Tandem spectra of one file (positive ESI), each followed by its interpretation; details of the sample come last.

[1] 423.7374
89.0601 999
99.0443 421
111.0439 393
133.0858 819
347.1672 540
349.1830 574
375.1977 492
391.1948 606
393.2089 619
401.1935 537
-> Small ions: 89.0601 C4H9O2+. Retention time: 4.3 min.

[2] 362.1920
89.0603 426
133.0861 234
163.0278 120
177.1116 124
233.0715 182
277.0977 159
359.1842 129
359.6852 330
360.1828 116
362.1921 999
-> Small ions: 89.0603 C4H9O2+. Retention time: 4.2 min.

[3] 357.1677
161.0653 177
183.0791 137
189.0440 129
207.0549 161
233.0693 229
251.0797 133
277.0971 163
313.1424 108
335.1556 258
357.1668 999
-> Unknown. Retention time: 4.1 min.

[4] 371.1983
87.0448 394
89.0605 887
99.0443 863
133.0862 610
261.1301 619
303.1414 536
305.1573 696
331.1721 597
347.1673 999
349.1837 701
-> Small ions: 89.0605 C4H9O2+, 87.0448 C4H7O2+. Retention time: 4.1 min.

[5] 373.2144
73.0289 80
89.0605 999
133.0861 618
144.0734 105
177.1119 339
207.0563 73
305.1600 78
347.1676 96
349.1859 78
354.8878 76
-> Reads as magnesium adduct ion (MgC17H35NO4S+). (p = 0.54). Retention time: 4.2 min.

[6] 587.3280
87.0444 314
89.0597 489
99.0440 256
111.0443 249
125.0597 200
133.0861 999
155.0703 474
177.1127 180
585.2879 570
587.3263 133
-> Tentative composition C26H51O14+. (p = 0.65). Retention time: 3.9 min.
Fragment ions: 587.3263: C26H51O14+ (precursor); 155.0703: C8H11O3+; 133.0861: C6H13O3+; 125.0597: C7H9O2+; 111.0443: C6H7O2+; 99.0440: C5H7O2+; 89.0597: C4H9O2+; 87.0444: C4H7O2+
Structure candidates for C26H50O14 [M+H]+, most likely first: OCCOCCOCCOCCOCCOC1COC2C(OCCOCCOCCOCCOCCO)COC12 (in silico) (8%); O=C(CCCCC(=O)OCCOCCOCCOCCOCCO)OCCOCCOCCOCCOCCO (in silico) (5%); not listed (87%)

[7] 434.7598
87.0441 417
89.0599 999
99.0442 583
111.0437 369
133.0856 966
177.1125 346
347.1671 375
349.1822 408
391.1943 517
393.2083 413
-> Small ions: 89.0599 C4H9O2+, 87.0441 C4H7O2+. Retention time: 4.3 min.

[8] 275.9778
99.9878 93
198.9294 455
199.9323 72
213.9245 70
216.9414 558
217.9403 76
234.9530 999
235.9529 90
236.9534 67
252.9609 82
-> Likely inorganic or metal-containing ion. (p = 0.80). Retention time: 3.7 min.

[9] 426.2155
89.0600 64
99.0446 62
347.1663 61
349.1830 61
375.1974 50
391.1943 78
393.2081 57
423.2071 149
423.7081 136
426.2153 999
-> Small ions: 99.0446 C5H7O2+, 89.0600 C4H9O2+. Retention time: 4.3 min.

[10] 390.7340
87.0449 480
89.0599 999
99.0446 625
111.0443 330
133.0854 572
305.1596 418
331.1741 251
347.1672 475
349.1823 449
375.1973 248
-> Small ions: 99.0446 C5H7O2+, 89.0599 C4H9O2+, 87.0449 C4H7O2+. Retention time: 4.2 min.

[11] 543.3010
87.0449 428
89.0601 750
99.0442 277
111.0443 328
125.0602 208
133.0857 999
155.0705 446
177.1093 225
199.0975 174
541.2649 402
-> C24H47O13+; most likely C24H46O13 as [M+H]+. No structure assigned. (p = 0.77). Retention time: 3.8 min.
Fragment ions: 199.0975: C10H15O4+; 155.0705: C8H11O3+; 133.0857: C6H13O3+; 125.0602: C7H9O2+; 111.0443: C6H7O2+; 99.0442: C5H7O2+; 89.0601: C4H9O2+; 87.0449: C4H7O2+

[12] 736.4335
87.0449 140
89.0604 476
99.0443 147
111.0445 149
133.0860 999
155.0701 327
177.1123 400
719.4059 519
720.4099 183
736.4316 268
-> Tentative composition C32H66NO17+. (p = 0.56). Retention time: 4.1 min.
Fragment ions: 736.4316: C32H66NO17+ (precursor); 719.4059: C32H63O17+ (NH3 lost); 155.0701: C8H11O3+; 133.0860: C6H13O3+; 111.0445: C6H7O2+; 99.0443: C5H7O2+; 89.0604: C4H9O2+; 87.0449: C4H7O2+

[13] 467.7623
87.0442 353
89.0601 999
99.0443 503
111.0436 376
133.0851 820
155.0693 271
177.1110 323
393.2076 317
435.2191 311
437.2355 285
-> Small ions: 89.0601 C4H9O2+, 87.0442 C4H7O2+. Retention time: 4.4 min.

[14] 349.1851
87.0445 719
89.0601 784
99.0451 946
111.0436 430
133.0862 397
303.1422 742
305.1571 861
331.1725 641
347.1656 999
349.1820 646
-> Candidate ion formulas, none certain: C14H30NaO8+ (80% of fragment height). Neutral losses: C2H6O to 303.1422. Small ions: 99.0451 C5H7O2+, 89.0601 C4H9O2+, 87.0445 C4H7O2+. Retention time: 4.1 min.

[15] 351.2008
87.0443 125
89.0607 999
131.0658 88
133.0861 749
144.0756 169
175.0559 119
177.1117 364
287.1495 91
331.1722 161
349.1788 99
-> Candidate ion formulas, none certain: C16H31O8+ (57% of fragment height). Small ions: 89.0607 C4H9O2+, 87.0443 C4H7O2+. Retention time: 4.2 min.

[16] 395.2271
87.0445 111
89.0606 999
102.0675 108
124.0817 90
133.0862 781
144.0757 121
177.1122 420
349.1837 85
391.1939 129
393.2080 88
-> Reads as magnesium adduct ion (MgC18H33N3O5+). (p = 0.52). Retention time: 4.3 min.

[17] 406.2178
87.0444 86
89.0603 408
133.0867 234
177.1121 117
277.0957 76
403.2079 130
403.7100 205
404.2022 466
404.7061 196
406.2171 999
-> Small ions: 133.0867 C6H13O3+, 89.0603 C4H9O2+, 87.0444 C4H7O2+. Retention time: 4.3 min.

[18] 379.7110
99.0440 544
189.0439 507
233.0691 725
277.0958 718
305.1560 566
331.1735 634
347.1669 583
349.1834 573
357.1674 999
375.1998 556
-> Not annotated. Retention time: 4.1 min.

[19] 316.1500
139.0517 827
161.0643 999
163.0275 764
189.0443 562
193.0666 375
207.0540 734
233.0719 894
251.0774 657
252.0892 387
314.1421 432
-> Reads as calcium adduct ion (CaC13H28N2O2S+). (p = 0.56). Retention time: 3.9 min.

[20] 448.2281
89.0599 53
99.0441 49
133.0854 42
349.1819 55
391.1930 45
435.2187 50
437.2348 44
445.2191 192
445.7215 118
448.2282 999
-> Small ions: 89.0599 C4H9O2+. Retention time: 4.3 min.

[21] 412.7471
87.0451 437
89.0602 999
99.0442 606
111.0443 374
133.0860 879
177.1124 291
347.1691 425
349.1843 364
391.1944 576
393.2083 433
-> Small ions: 89.0602 C4H9O2+, 87.0451 C4H7O2+. Retention time: 4.2 min.

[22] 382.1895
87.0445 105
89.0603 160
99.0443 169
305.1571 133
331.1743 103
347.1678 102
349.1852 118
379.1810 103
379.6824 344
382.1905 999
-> Small ions: 89.0603 C4H9O2+, 87.0445 C4H7O2+. Retention time: 4.2 min.

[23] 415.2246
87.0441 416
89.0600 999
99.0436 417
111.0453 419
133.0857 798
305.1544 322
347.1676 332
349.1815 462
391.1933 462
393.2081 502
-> Small ions: 111.0453 C6H7O2+, 89.0600 C4H9O2+, 87.0441 C4H7O2+. Retention time: 4.3 min.

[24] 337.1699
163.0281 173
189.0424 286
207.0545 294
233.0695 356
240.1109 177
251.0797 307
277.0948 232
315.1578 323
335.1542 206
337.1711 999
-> Reads as calcium adduct ion (CaC17H29O4+). (p = 0.61). Retention time: 4.1 min.

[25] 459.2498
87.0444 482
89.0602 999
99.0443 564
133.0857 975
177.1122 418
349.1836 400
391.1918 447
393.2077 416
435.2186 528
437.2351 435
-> Small ions: 89.0602 C4H9O2+, 87.0444 C4H7O2+. Retention time: 4.4 min.

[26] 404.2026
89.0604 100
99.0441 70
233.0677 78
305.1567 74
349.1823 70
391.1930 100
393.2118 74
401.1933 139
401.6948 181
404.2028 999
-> Small ions: 89.0604 C4H9O2+. Retention time: 4.2 min.

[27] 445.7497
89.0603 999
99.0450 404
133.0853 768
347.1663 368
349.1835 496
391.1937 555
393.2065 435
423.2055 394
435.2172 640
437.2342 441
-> Small ions: 99.0450 C5H7O2+, 89.0603 C4H9O2+. Retention time: 4.3 min.

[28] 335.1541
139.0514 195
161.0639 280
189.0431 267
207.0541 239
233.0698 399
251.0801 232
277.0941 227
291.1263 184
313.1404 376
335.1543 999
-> Likely metal adduct ion. (p = 0.70). Retention time: 4.0 min.

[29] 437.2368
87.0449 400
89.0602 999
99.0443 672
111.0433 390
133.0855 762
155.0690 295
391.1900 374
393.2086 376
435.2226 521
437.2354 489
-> Small ions: 89.0602 C4H9O2+, 87.0449 C4H7O2+. Retention time: 4.3 min.

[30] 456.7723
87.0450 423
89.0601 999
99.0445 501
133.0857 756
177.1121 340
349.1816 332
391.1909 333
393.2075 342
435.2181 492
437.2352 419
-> Small ions: 89.0601 C4H9O2+, 87.0450 C4H7O2+. Retention time: 4.4 min.

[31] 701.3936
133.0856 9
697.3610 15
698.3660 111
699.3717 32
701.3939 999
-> Tentative composition C30H62NaO16+. Another ion of the same compound would help confirm this. Retention time: 4.2 min.

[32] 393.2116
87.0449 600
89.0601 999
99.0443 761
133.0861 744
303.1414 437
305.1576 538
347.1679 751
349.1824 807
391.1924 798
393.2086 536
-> [M+Na]+ of C16H34O9; best candidate, uncertain: Octaethylene glycol, OCCOCCOCCOCCOCCOCCOCCOCCO. (p = 0.58). Retention time: 4.2 min.
Fragment ions: 393.2086: C16H34NaO9+ (precursor); 349.1824: C14H30NaO8+ (C2H4O lost); 347.1679: C14H28NaO8+ (C2H6O lost); 305.1576: C12H26NaO7+ (C4H8O2 lost); 303.1414: C12H24NaO7+ (C4H10O2 lost); 133.0861: C6H13O3+; 99.0443: C5H7O2+; 89.0601: C4H9O2+; 87.0449: C4H7O2+

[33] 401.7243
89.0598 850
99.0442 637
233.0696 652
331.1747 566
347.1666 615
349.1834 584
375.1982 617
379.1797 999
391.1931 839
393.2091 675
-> Small ions: 89.0598 C4H9O2+. Retention time: 4.2 min.

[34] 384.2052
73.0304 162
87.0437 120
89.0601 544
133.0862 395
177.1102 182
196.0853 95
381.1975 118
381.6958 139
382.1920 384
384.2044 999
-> Small ions: 89.0601 C4H9O2+, 87.0437 C4H7O2+. Retention time: 4.3 min.

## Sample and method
Organism or sample type: Mus musculus
Acquired on: maXis
Preparation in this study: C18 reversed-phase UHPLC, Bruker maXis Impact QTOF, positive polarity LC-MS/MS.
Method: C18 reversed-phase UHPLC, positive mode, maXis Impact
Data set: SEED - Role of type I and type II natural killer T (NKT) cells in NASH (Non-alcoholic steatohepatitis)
